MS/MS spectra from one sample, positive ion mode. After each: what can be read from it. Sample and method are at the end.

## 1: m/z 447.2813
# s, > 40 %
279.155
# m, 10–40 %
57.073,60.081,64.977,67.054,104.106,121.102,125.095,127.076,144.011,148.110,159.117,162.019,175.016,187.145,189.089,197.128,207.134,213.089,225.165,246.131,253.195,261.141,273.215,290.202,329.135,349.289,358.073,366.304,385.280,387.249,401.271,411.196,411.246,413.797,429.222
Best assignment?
By mass alone: 159.117 C12H15+, 127.076 C7H11O2+, 67.054 C5H7+, 60.081 C3H10N+.

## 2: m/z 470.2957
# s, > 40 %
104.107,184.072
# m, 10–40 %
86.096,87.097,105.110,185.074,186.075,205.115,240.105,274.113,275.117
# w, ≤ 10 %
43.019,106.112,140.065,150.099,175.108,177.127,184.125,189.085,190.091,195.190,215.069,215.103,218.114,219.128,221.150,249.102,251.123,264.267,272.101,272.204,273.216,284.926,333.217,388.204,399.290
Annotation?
By mass alone: 104.107 C5H14NO+, 86.096 C5H12N+. Commonly read as 104.107 (choline), though other structures fit.

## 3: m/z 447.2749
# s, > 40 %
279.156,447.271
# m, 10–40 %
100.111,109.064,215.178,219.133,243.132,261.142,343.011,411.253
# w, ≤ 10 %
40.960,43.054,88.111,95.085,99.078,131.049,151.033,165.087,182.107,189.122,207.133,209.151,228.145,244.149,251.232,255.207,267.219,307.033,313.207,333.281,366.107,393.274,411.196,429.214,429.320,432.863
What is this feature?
By mass alone: 100.111 C6H14N+, 95.085 C7H11+, 43.054 C3H7+.

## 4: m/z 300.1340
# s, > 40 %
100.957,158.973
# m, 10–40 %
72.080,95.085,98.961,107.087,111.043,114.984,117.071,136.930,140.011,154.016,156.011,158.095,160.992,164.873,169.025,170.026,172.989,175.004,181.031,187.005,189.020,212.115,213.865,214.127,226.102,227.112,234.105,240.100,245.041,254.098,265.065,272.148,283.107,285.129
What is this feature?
Precursor loses NH3 to 283.107. By mass alone: 95.085 C7H11+.

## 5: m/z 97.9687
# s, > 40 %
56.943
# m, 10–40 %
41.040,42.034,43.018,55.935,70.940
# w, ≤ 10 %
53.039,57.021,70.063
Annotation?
Likely inorganic or metal-containing ion. Estimated probability 0.80.

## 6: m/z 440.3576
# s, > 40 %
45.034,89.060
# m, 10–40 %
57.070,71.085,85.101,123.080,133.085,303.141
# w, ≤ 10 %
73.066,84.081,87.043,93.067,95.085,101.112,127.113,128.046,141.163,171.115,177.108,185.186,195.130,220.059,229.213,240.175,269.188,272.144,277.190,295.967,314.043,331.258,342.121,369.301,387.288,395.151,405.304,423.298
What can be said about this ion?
C22H50NO7+; most likely C22H46O7 as [M+NH4]+. No structure assigned. Estimated probability 0.74.
Possible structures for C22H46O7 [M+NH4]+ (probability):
CCCCCCCCCCOCCOCCOCCOCCOCCOCCO: 0.45
none of these: 0.55
Annotated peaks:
m/z 369.301 C22H41O4+ (H9NO3 lost)
m/z 141.163 C10H21+
m/z 133.085 C6H13O3+
m/z 123.080 C8H11O+
m/z 95.085 C7H11+
m/z 89.060 C4H9O2+
m/z 85.101 C6H13+
m/z 71.085 C5H11+
m/z 57.070 C4H9+
m/z 45.034 C2H5O+

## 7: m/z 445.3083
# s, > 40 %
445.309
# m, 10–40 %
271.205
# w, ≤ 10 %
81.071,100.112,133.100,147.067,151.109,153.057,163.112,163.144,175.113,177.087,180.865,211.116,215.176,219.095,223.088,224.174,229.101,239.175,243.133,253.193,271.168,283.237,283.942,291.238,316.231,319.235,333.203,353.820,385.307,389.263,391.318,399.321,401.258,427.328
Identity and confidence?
By mass alone: 163.144 C7H19N2O2+, 163.112 C11H15O+, 100.112 C6H14N+.

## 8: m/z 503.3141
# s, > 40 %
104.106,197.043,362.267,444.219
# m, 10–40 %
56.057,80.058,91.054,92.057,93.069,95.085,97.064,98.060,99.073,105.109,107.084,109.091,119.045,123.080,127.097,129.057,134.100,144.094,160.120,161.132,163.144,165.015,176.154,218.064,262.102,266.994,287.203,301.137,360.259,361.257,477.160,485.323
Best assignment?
By mass alone: 163.144 C7H19N2O2+, 161.132 C12H17+, 127.097 C5H11N4+, 123.080 C8H11O+, 104.106 C5H14NO+, 98.060 C5H8NO+, 95.085 C7H11+, 91.054 C7H7+. Commonly read as 104.106 (choline), 91.054 (benzyl or tropylium), though other structures fit.

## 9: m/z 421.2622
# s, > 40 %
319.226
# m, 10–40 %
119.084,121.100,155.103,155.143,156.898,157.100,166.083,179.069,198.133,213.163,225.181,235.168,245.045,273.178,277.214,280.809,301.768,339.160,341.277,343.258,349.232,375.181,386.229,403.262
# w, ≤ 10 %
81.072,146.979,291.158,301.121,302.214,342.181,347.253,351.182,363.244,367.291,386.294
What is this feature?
By mass alone: 157.100 C12H13+, 155.143 C10H19O+.

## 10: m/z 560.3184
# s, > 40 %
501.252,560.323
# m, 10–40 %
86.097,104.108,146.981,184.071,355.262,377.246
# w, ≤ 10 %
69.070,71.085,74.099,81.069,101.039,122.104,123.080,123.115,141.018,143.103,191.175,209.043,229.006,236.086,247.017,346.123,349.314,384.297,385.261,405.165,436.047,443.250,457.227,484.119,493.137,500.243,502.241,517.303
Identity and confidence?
By mass alone: 101.039 C8H5+, 86.097 C5H12N+, 81.069 C6H9+, 69.070 C5H9+.

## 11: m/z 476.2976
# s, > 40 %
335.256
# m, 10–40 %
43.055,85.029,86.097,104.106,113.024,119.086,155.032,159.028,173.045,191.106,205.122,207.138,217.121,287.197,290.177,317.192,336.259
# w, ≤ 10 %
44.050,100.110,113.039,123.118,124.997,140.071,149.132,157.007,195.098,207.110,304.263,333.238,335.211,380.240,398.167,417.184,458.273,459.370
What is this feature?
By mass alone: 149.132 C11H17+, 140.071 C7H10NO2+, 119.086 C9H11+, 113.024 C5H5O3+, 104.106 C5H14NO+, 86.097 C5H12N+, 85.029 C4H5O2+, 44.050 C2H6N+. Commonly read as 86.097 (leucine or isoleucine immonium), though other structures fit.

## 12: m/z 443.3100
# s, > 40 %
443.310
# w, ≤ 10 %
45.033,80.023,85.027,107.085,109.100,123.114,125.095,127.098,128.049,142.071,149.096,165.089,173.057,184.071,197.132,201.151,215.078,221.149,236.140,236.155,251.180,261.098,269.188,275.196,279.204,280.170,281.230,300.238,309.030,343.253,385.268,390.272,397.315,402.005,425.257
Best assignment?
By mass alone: 128.049 C9H6N+, 127.098 C5H11N4+, 107.085 C8H11+, 85.027 C4H5O2+, 45.033 C2H5O+.

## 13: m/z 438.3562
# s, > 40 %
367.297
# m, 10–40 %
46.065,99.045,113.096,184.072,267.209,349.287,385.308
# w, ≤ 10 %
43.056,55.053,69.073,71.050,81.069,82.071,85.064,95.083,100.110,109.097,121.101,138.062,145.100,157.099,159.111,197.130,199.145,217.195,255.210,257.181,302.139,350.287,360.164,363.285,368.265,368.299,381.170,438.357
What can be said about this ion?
The ion is C26H48NO4+.

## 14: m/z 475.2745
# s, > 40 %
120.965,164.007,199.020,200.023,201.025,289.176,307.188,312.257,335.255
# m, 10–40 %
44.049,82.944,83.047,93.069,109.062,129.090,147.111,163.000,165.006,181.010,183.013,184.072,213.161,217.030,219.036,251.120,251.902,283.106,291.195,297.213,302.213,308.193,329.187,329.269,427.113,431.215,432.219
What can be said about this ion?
By mass alone: 44.049 C2H6N+.

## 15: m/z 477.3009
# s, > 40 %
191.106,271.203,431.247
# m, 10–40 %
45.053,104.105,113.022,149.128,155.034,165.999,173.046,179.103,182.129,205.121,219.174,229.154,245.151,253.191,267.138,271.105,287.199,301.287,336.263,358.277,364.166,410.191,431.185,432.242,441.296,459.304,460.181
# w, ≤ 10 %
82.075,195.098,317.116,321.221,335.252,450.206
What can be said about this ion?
Precursor loses C2H7N to 432.242. By mass alone: 155.034 C7H7O4+, 149.128 C6H17N2O2+.

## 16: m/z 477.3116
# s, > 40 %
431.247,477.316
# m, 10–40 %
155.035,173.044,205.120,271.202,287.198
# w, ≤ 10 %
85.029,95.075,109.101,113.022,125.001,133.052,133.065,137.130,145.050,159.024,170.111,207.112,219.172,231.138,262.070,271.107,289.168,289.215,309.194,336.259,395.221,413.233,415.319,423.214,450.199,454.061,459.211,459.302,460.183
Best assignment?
Precursor loses H2O to 459.302. By mass alone: 109.101 C8H13+.

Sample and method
Organism or sample type: Homo sapiens
Mass spectrometer: 6545 Q-TOF LC/MS
Study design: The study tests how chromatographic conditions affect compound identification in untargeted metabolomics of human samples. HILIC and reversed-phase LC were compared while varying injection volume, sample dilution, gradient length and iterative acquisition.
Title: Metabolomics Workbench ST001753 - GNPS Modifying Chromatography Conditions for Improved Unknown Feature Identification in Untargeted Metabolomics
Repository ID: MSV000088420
